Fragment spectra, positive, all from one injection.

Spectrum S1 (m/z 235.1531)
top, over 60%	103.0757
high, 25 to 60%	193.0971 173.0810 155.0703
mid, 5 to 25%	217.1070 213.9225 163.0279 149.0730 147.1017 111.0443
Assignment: No annotation. Eluted at 3.3 min.

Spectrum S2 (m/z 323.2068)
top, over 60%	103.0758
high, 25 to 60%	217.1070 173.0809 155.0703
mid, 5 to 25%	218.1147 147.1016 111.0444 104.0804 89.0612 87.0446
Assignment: C15H31O7+; most likely C15H30O7 as [M+H]+. No structure assigned. Eluted at 3.3 min.
Assigned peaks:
173.0809: C8H13O4+
147.1016: C7H15O3+
111.0444: C6H7O2+
103.0758: C5H11O2+
89.0612: C4H9O2+
87.0446: C4H7O2+

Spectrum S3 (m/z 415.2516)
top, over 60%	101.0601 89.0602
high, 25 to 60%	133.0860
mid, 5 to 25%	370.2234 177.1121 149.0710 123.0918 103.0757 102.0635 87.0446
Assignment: Small ions: 123.0918 C7H11N2+, 89.0602 C4H9O2+, 87.0446 C4H7O2+. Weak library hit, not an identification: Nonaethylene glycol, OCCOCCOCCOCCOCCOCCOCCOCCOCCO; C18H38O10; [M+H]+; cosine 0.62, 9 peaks. Eluted at 3.3 min.

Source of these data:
Source: Homo sapiens
Instrument: Q Exactive
Preparation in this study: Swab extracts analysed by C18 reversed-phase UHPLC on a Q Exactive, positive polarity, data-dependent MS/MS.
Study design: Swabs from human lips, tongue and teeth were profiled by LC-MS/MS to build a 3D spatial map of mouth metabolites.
Method: C18 RP-UHPLC, Q Exactive, positive mode
Material: mouth swab
Dataset: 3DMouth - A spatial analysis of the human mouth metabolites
Keywords: Human, Swab, Mouth, Teeth
Repository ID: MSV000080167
